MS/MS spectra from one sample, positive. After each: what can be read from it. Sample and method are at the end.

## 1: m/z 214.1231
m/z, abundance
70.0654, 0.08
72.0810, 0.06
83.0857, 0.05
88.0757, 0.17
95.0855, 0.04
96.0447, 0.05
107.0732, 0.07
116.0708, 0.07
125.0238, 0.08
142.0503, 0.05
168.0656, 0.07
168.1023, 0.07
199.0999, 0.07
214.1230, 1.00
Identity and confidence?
Best ion formula, uncertain: C14H16NO+. Observed at 67 s.
Peaks:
70.0654 = C4H8N+ (loss of C10H8O)
72.0810 = C4H10N+ (loss of C10H6O)
83.0857 = C6H11+ (loss of C8H5NO)
88.0757 = C4H10NO+ (loss of C10H6)
95.0855 = C7H11+ (loss of C7H5NO)
96.0447 = C5H6NO+ (loss of C9H10)
107.0732 = C7H9N+•
199.0999 = C13H13NO+•
214.1230 = C14H16NO+ (precursor)

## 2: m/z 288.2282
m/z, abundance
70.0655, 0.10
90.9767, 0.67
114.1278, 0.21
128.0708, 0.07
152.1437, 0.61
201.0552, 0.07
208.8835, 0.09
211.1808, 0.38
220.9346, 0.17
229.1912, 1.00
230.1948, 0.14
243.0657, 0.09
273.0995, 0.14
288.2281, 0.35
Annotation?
Low-mass fragments fit 152.1437 C10H18N+, 128.0708 C6H10NO2+, 114.1278 C7H16N+, 70.0655 C4H8N+. No confident formula. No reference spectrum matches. Observed at 97 s.

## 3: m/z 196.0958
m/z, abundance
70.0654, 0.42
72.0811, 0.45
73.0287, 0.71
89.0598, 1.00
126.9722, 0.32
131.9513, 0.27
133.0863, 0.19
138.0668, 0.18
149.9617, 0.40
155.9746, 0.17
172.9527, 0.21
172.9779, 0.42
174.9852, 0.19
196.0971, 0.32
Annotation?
C10H14NO3+; most likely C10H13NO3 as [M+H]+. No structure assigned. Observed at 79 s.
Peaks:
70.0654 = C4H8N+ (loss of C6H6O3)
72.0811 = C4H10N+ (loss of C6H4O3)
73.0287 = C3H5O2+ (loss of C7H9NO)
89.0598 = C4H9O2+ (loss of C6H5NO)
138.0668 = C8H10O2+•
196.0971 = C10H14NO3+ (precursor)
